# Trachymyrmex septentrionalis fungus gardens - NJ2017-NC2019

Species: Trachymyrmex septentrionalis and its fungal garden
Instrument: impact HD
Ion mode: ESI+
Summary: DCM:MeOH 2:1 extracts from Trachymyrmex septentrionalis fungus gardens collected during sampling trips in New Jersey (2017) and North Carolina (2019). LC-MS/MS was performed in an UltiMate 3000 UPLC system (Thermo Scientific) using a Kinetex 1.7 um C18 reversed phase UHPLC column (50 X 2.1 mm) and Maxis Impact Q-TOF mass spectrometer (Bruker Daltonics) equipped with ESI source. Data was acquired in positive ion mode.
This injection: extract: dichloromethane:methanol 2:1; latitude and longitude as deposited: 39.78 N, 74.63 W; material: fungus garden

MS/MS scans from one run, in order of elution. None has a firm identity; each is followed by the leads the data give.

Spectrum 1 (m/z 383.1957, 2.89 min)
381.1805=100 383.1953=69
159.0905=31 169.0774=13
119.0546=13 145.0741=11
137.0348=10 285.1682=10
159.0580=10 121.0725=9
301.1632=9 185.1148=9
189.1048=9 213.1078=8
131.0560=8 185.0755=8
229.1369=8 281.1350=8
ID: Tentative composition C22H27N2O4+. A better scan would help confirm this.

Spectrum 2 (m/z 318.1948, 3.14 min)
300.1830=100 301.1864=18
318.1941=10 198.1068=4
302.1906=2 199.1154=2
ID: Neutral losses: H2O to 300.1830. Formula candidates: C15H29ClN3O2+ 0.15. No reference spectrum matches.

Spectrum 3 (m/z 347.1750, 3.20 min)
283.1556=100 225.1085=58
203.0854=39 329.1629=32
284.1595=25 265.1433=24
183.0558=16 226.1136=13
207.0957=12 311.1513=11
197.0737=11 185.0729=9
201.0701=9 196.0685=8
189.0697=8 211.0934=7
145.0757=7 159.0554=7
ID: Neutral losses: H2O to 329.1629. By mass alone: 145.0757 C9H9N2+. No formula scored well. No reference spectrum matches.

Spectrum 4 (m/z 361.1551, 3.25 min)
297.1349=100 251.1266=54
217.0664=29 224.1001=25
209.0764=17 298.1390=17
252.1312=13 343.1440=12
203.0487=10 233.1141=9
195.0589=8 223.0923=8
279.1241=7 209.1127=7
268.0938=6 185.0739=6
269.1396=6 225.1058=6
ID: Tentative composition C19H22FN2O4+. A better scan would help confirm this.

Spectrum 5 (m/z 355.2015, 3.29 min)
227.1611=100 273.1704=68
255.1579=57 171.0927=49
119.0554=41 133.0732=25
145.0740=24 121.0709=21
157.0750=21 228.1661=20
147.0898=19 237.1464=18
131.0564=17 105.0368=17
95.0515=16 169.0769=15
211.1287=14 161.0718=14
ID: Tentative composition C21H27N2O3+. Another ion of the same compound would help confirm this.

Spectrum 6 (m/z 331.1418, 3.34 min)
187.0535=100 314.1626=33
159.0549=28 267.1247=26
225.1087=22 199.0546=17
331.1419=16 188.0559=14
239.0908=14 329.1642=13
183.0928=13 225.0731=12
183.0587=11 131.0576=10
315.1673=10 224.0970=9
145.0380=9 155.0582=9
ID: Neutral losses: CH2O2 + H2O to 267.1247. By mass alone: 159.0549 C9H7N2O+. No formula scored well. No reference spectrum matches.

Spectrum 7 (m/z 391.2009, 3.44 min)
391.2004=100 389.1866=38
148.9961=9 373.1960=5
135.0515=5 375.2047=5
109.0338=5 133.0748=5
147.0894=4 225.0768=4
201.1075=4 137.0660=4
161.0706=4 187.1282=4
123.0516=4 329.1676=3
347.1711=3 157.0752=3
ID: Tentative composition C24H27N2O3+. A better scan would help confirm this.

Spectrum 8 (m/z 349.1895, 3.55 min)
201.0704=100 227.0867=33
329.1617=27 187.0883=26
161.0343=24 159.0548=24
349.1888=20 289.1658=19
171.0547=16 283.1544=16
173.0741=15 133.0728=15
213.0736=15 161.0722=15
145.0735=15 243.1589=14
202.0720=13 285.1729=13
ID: Neutral losses: CH2O2 + H2O to 285.1729. By mass alone: 161.0343 C8H5N2O2+. No formula scored well. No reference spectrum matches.

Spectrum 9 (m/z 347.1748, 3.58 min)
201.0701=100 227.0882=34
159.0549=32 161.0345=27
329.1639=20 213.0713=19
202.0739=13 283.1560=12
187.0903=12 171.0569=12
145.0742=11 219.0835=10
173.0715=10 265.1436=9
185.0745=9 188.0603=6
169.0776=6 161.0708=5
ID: Neutral losses: H2O to 329.1639. By mass alone: 159.0549 C9H7N2O+. No formula scored well. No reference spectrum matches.

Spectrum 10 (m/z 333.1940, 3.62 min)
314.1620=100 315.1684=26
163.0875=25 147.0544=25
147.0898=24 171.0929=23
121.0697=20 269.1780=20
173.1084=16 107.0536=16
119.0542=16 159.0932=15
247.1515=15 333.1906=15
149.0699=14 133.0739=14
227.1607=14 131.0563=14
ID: Neutral losses: CH2O2 + H2O to 269.1780. No formula scored well. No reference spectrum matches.

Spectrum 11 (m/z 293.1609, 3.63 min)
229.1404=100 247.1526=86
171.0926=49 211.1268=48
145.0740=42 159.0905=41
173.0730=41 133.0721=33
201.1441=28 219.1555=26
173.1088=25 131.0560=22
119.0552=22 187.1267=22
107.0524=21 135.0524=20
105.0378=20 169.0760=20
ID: No formula scored well. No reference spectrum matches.

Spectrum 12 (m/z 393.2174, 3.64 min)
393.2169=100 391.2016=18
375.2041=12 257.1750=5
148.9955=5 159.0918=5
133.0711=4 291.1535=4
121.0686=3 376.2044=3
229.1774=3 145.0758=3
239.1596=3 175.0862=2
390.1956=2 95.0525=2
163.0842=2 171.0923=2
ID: Tentative composition C24H29N2O3+. A better scan would help confirm this.

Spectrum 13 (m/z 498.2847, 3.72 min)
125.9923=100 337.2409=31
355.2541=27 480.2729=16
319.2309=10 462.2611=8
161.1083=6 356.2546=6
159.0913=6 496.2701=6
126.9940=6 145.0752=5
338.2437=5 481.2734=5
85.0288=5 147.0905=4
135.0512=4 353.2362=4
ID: Neutral losses: H2O to 480.2729. By mass alone: 159.0913 C10H11N2+. No formula scored well. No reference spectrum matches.

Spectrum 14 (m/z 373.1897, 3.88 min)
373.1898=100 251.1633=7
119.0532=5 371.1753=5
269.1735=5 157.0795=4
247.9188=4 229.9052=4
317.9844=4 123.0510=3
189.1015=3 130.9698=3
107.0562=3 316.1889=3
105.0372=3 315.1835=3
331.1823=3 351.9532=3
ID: Tentative composition C22H26N2NaO2+. Another ion of the same compound would help confirm this.

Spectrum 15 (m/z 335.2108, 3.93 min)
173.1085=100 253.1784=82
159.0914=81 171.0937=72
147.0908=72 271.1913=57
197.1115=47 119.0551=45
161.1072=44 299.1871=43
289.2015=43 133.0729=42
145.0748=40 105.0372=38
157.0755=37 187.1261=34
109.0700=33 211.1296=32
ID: By mass alone: 161.1072 C10H13N2+, 159.0914 C10H11N2+, 157.0755 C10H9N2+. No formula scored well. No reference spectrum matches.

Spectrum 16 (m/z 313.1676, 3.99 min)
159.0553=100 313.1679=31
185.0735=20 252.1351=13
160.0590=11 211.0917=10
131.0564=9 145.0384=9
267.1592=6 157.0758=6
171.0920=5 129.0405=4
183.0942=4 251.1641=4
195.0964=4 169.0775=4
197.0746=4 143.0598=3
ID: By mass alone: 157.0758 C10H9N2+. Formula candidates: C15H26N2O3P+ 0.09. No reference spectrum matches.

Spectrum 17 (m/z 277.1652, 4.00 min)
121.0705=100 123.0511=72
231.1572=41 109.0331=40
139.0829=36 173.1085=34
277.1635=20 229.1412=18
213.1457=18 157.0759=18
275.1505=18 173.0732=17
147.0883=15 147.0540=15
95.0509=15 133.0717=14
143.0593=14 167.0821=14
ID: By mass alone: 157.0759 C10H9N2+. No formula scored well. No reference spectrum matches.

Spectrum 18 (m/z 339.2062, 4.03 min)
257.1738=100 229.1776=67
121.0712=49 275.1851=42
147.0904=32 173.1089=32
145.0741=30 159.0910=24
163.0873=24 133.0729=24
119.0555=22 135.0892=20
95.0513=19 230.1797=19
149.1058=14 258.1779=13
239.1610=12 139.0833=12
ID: No formula scored well. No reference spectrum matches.

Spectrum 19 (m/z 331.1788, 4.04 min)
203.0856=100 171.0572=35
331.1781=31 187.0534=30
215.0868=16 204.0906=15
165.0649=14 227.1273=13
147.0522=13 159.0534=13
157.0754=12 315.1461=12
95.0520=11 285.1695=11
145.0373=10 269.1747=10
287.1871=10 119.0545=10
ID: Formula candidates: C15H28N2O4P+ 0.33. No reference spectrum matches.

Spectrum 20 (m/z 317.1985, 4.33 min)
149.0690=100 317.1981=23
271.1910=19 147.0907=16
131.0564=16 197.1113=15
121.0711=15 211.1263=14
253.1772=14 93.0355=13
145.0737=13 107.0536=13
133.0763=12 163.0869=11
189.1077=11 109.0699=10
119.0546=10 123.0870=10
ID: By mass alone: 133.0763 C8H9N2+. No formula scored well. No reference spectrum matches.

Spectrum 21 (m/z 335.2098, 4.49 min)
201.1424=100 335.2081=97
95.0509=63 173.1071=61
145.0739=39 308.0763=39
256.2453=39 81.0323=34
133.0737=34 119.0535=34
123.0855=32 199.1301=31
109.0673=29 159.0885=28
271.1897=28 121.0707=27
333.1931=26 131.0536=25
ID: By mass alone: 173.1071 C11H13N2+. No formula scored well. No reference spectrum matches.

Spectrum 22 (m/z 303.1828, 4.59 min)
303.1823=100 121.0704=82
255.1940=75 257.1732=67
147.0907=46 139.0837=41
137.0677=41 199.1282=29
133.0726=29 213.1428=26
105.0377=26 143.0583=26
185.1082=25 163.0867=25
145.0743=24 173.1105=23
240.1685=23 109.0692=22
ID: No formula scored well. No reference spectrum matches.

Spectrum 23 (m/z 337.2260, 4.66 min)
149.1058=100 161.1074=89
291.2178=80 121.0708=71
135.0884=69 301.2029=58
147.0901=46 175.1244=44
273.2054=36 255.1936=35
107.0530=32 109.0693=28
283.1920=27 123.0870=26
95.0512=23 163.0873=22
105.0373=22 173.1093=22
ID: By mass alone: 161.1074 C10H13N2+. No formula scored well. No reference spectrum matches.

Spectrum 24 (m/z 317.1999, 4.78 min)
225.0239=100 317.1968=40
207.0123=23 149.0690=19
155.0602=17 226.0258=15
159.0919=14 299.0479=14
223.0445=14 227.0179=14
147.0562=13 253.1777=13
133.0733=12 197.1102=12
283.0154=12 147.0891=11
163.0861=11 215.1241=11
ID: By mass alone: 159.0919 C10H11N2+. No formula scored well. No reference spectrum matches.

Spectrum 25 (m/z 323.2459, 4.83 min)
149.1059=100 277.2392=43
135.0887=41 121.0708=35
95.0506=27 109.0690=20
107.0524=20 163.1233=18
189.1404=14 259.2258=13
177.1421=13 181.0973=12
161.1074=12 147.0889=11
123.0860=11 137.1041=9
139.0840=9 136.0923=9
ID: Neutral losses: CH2O2 to 277.2392. By mass alone: 163.1233 C10H15N2+, 161.1074 C10H13N2+. No formula scored well. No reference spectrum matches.
